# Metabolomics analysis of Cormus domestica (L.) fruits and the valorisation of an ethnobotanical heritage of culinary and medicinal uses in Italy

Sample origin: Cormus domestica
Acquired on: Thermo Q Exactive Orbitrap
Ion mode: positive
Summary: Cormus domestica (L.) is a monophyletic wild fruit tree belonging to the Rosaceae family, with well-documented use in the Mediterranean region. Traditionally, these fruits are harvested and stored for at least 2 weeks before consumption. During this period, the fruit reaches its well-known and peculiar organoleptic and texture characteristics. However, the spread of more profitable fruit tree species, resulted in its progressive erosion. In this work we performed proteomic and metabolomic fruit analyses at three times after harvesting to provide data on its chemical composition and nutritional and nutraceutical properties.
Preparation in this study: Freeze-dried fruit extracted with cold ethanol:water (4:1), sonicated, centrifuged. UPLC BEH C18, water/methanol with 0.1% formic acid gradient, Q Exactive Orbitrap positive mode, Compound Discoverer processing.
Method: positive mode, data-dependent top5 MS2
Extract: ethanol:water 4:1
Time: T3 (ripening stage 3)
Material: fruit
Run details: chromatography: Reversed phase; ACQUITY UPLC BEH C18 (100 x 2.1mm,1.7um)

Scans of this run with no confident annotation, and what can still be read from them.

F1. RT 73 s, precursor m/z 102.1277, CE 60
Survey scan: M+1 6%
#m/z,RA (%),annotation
102.128,100,C6H16N+ (precursor)
85.029,5,
84.044,1,
74.096,25,C4H12N+ loss of C2H4
74.060,2,
72.081,5,C4H10N+ loss of C2H6
60.044,1,
58.065,16,C3H8N+ loss of C3H8
57.070,2,C4H9+ loss of C2H7N
56.050,1,
Assignment: Tentatively Triethylamine, CCN(CC)CC (C6H15N, [M+H]+).
Chance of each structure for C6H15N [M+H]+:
Triethylamine, CCN(CC)CC (0.62)
something else (0.38)

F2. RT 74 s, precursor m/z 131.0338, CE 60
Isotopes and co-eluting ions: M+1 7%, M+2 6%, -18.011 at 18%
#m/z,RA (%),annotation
131.034,100,C5H7O4+ (precursor)
116.972,5,
113.060,6,
113.023,3,C5H5O3+ loss of H2O
103.039,19,C4H7O3+ loss of CO
98.984,16,
89.023,4,C3H5O3+ loss of C2H2O
85.065,5,
85.029,12,C4H5O2+ loss of CH2O2
84.960,15,
74.097,3,
71.049,30,
71.013,11,C3H3O2+ loss of C2H4O2
69.070,3,
69.033,4,C4H5O+ loss of CH2O3
67.054,10,
61.029,3,C2H5O2+ loss of C3H2O2
57.935,5,
57.070,2,
57.034,3,C3H5O+ loss of C2H2O3
56.965,6,
55.054,3,
Assignment: Ion C5H7O4+, likely [M+H]+ of C5H6O4; structure open.
Chance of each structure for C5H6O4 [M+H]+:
3-hydroxy-4-methoxy-2H-furan-5-one, COC1=C(O)COC1=O (0.06)
dioxepane-3,7-dione, O=C1CCCC(=O)OO1 (0.06)
something else (0.88)

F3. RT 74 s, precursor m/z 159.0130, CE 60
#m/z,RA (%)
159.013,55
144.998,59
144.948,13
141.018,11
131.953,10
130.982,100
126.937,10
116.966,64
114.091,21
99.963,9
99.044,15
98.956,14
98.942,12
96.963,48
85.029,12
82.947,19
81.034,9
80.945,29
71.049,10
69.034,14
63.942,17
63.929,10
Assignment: Likely inorganic or metal-containing ion. The spectrum may be mixed.

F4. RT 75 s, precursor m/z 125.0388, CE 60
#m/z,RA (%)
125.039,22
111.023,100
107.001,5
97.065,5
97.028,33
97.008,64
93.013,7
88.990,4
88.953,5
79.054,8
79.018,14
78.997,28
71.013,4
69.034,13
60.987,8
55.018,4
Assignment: Reads as aluminium adduct ion (AlC2H10O4+). The spectrum may be mixed.

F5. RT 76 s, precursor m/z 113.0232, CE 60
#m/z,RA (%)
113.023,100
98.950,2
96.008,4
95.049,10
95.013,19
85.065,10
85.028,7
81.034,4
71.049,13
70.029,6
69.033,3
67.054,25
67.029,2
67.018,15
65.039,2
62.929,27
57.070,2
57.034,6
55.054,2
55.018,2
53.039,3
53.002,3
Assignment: Ion C5H5O3+, likely [M+H]+ of C5H4O3; structure open. The spectrum may be mixed.

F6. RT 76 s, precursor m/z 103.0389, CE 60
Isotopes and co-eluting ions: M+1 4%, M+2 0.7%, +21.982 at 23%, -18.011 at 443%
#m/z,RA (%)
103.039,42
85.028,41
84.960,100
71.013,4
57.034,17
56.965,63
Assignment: Ion C4H7O3+, likely [M+H]+ of C4H6O3; structure open. Some main peaks are unassigned, so the spectrum may be mixed.

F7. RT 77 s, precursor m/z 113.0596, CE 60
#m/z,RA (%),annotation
113.060,74,C6H9O2+ (precursor)
96.008,12,
95.049,40,C6H7O+ loss of H2O
95.013,72,
85.065,32,C5H9O+ loss of CO
85.028,22,C4H5O2+ loss of C2H4
81.033,14,C5H5O+ loss of CH4O
71.049,41,C4H7O+ loss of C2H2O
70.029,18,
69.045,6,
69.033,11,C4H5O+ loss of C2H4O
68.049,5,
68.013,6,
67.054,89,C5H7+ loss of CH2O2
67.018,55,C4H3O+ loss of C2H6O
65.039,10,C5H5+ loss of CH4O2
62.929,100,
57.034,31,C3H5O+ loss of C3H4O
55.055,7,C4H7+ loss of C2H2O2
55.018,11,C3H3O+ loss of C3H6O
53.039,14,C4H5+ loss of C2H4O2
53.002,8,C3HO+ loss of C3H8O
Assignment: Ion C6H9O2+, likely [M+H]+ of C6H8O2; structure open. The spectrum may be mixed.

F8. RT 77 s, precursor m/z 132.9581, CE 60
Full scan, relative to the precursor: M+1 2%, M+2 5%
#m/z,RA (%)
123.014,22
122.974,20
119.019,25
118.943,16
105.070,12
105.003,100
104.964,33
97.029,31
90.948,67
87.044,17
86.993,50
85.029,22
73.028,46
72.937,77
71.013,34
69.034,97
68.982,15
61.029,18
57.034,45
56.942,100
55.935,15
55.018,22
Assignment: Reads as iron adduct ion (FeC2H5O3+).
